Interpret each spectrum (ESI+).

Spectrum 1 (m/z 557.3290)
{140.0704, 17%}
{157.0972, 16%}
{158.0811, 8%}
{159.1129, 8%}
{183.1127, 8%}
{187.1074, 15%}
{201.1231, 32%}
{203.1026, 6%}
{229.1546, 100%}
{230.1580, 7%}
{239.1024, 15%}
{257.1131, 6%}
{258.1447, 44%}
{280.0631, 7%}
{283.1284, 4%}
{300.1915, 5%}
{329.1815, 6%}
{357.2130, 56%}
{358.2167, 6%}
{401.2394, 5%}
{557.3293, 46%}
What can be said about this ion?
Fragments: 357.2130 C16H29N4O5+, 258.1447 C11H20N3O4+, 229.1546 C11H21N2O3+, 201.1231 C9H17N2O3+, 157.0972 C7H13N2O2+, 140.0704 C7H10NO2+. Ion C25H45N6O8+, likely [M+H]+ of C25H44N6O8; structure open. Retention 149 s.

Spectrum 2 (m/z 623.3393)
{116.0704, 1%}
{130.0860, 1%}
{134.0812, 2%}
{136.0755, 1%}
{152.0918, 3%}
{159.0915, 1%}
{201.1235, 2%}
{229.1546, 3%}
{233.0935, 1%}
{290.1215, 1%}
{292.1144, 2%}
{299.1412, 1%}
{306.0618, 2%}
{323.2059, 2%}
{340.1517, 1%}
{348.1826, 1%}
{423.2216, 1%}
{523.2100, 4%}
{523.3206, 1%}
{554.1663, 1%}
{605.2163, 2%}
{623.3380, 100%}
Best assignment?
Ion C27H48N6NaO9+, likely [M+Na]+ of C27H48N6O9; structure open. Another ion of the same compound would help confirm this. Retention 149 s.

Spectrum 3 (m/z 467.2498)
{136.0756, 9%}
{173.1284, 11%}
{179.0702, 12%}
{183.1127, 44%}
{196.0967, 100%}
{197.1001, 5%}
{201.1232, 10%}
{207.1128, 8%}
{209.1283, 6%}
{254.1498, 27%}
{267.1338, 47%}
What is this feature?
Assigned ions: 267.1338 C13H19N2O4+, 196.0967 C10H14NO3+. Ion C22H35N4O7+, likely [M+H]+ of C22H34N4O7; structure open. Retention 151 s.

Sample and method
Species: Streptomyces sp.
MS platform: Q Exactive
Study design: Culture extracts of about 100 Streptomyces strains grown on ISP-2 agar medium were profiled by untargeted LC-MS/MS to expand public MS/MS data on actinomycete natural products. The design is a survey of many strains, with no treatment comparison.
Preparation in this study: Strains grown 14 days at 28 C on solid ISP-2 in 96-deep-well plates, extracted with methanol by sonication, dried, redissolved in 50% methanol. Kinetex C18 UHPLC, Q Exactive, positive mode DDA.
Sample metadata: method: C18 reversed phase, positive mode DDA, Q Exactive; material: culture extract; medium: ISP-2 agar; time: 14 days; extract: methanol
Dataset: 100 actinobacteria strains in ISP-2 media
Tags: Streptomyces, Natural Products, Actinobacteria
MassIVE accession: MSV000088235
